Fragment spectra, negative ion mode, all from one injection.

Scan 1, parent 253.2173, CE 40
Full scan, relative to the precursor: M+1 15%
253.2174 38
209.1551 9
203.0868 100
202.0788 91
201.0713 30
Ion C16H29O2-, likely [M-H]- of C16H30O2; structure open. Much of the strong signal is not assigned to this ion. tR 0.6 min.

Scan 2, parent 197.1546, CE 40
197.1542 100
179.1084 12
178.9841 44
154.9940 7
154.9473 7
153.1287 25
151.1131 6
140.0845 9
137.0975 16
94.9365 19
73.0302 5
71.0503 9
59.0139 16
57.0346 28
Ion C12H21O2-, likely [M-H]- of C12H22O2; structure open. (p = 0.85) The spectrum may be mixed. tR 0.5 min.
Annotated peaks: 197.1542 = C12H21O2- precursor | 153.1287 = C10H17O- (C2H4O lost) | 151.1131 = C10H15O- (C2H6O lost) | 137.0975 = C9H13O- (C3H8O lost) | 73.0302 = C3H5O2- (C9H16 lost) | 71.0503 = C4H7O- (C8H14O lost) | 59.0139 = C2H3O2- (C10H18 lost) | 57.0346 = C3H5O- (C9H16O lost)

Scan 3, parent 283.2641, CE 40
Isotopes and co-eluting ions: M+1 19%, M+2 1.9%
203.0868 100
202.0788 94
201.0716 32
Composition C18H35O2-; not identified further. Much of the strong signal is not assigned to this ion. tR 0.6 min.

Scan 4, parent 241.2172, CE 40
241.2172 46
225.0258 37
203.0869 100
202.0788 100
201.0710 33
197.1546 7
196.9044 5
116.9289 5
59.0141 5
Composition C15H29O2-; not identified further. Much of the strong signal is not assigned to this ion. The spectrum may be mixed. tR 0.6 min.

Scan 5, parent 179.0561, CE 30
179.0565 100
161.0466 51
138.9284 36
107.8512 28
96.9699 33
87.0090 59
Ion C6H11O6-, likely [M-H]- of C6H12O6; structure open. (p = 0.78) The spectrum may be mixed. tR 0.6 min.
Annotated peaks: 179.0565 = C6H11O6- precursor | 161.0466 = C6H9O5- (H2O lost) | 87.0090 = C3H3O3- (C3H8O3 lost)

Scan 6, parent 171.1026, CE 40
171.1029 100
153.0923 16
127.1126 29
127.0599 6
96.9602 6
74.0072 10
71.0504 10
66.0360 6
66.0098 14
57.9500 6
Ion C9H15O3-, likely [M-H]- of C9H16O3; structure open. (p = 0.89) The spectrum may be mixed. tR 0.6 min.
Annotated peaks: 171.1029 = C9H15O3- precursor | 153.0923 = C9H13O2- (H2O lost) | 127.1126 = C8H15O- (CO2 lost) | 71.0504 = C4H7O- (C5H8O2 lost)

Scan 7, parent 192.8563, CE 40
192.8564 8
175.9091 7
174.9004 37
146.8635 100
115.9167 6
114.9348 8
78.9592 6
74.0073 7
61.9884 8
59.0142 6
Likely inorganic or metal-containing ion. (p = 0.80) The spectrum may be mixed. tR 0.7 min.

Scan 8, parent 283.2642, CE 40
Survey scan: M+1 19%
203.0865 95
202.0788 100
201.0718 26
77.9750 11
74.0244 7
Composition C18H35O2-; not identified further. Much of the strong signal is not assigned to this ion. tR 0.5 min.

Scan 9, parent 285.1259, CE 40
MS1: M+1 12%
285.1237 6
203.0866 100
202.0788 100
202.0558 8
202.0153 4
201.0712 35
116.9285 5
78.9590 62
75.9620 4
Tentative composition C14H22O4P-. Much of the strong signal is not assigned to this ion. tR 0.7 min.

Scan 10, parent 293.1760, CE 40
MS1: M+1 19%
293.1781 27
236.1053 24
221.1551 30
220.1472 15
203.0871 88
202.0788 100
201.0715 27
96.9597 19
Tentative composition C17H25O4-. Much of the strong signal is not assigned to this ion. tR 0.6 min.

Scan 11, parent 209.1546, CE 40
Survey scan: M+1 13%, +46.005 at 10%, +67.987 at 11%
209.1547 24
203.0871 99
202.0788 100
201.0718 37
Composition C13H21O2-; not identified further. May be an in-source fragment. Much of the strong signal is not assigned to this ion. tR 0.6 min.

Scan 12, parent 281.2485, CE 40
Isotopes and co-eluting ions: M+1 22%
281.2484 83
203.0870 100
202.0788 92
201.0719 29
Composition C18H33O2-; not identified further. Much of the strong signal is not assigned to this ion. tR 0.6 min.

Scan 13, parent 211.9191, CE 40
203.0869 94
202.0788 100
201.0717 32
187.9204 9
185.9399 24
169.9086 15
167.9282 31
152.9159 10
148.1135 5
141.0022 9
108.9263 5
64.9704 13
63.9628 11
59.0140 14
Likely inorganic or metal-containing ion. (p = 0.80) The spectrum may be mixed. tR 0.6 min.

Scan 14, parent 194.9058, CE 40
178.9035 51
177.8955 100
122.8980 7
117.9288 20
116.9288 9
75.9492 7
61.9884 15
Likely inorganic or metal-containing ion. (p = 0.80). tR 0.7 min.

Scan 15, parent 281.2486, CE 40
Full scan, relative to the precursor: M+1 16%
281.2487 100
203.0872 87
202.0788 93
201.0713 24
Composition C18H33O2-; not identified further. Much of the strong signal is not assigned to this ion. tR 0.7 min.

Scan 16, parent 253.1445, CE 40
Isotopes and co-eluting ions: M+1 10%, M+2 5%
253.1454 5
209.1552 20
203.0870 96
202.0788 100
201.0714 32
Composition C14H21O4-; not identified further. This scan alone may not settle the call. Much of the strong signal is not assigned to this ion. tR 0.6 min.

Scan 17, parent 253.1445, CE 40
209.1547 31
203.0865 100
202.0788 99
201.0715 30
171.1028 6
Composition C14H21O4-; not identified further. This scan alone may not settle the call. Much of the strong signal is not assigned to this ion. The spectrum may be mixed. tR 0.7 min.

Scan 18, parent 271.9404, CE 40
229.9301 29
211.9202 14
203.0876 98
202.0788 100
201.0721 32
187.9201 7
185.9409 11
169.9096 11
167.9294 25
Mass differences fit C2H2O to 229.9301, C2H4O2 to 211.9202, C3H2O3 to 185.9409. No confident formula. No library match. tR 0.6 min.

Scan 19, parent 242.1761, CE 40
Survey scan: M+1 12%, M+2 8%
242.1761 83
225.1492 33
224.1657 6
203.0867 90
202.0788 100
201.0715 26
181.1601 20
Ion C13H24NO3-, likely [M-H]- of C13H25NO3; structure open. Much of the strong signal is not assigned to this ion. tR 0.7 min.

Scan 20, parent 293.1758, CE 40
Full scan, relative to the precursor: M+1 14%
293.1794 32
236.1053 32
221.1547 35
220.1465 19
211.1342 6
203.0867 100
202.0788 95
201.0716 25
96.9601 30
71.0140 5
Tentative composition C17H25O4-. Much of the strong signal is not assigned to this ion. tR 0.6 min.

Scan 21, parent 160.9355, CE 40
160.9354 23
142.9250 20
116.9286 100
Likely inorganic or metal-containing ion. (p = 0.80). tR 0.6 min.

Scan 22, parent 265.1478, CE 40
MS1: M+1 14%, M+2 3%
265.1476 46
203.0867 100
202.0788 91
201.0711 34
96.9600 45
Composition C12H25O4S-; not identified further. Much of the strong signal is not assigned to this ion. tR 0.6 min.

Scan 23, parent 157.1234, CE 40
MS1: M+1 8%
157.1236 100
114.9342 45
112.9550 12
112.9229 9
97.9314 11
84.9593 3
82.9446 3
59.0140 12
Ion C9H17O2-, likely [M-H]- of C9H18O2; structure open. tR 0.6 min.

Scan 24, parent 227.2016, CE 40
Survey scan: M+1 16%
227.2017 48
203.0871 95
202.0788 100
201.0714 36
Composition C14H27O2-; not identified further. Much of the strong signal is not assigned to this ion. tR 0.6 min.

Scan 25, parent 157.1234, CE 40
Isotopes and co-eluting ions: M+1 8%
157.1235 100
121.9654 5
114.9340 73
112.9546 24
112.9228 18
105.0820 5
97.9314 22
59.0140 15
Ion C9H17O2-, likely [M-H]- of C9H18O2; structure open. tR 0.7 min.

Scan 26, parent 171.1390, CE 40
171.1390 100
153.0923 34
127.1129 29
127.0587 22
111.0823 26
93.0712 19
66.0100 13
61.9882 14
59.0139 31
Composition C10H19O2-; not identified further. (p = 1.00) The spectrum may be mixed. tR 0.6 min.
Annotated peaks: 171.1390 = C10H19O2- precursor | 127.1129 = C8H15O- (C2H4O lost) | 111.0823 = C7H11O- (C3H8O lost) | 93.0712 = C7H9- (C3H10O2 lost) | 59.0139 = C2H3O2- (C8H16 lost)

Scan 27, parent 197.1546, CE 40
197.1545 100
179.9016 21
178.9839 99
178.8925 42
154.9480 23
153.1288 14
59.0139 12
Tentative composition C12H21O2-. The spectrum may be mixed. tR 0.6 min.

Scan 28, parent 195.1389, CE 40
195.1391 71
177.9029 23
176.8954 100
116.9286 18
Composition C12H19O2-; not identified further. This scan alone may not settle the call. The spectrum may be mixed. tR 0.5 min.

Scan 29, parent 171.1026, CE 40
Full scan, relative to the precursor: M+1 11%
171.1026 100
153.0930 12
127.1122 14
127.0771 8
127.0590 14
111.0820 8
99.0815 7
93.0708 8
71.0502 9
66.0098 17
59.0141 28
Tentative composition C9H15O3-. (p = 0.70). tR 0.7 min.
Annotated peaks: 171.1026 = C9H15O3- precursor | 153.0930 = C9H13O2- (H2O lost) | 127.1122 = C8H15O- (CO2 lost) | 127.0771 = C7H11O2- (C2H4O lost) | 111.0820 = C7H11O- (C2H4O2 lost) | 99.0815 = C6H11O- (C3H4O2 lost) | 93.0708 = C7H9- (C2H6O3 lost) | 71.0502 = C4H7O- (C5H8O2 lost) | 59.0141 = C2H3O2- (C7H12O lost)

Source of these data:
Instrument: Thermo Orbitrap Exploris 120
Sample metadata: run type: pooled QC; chromatography: HILIC; Atlantis Premier BEH Z-HILIC Column (2.1 × 100 mm, 1.7 μm); material: Colon
Data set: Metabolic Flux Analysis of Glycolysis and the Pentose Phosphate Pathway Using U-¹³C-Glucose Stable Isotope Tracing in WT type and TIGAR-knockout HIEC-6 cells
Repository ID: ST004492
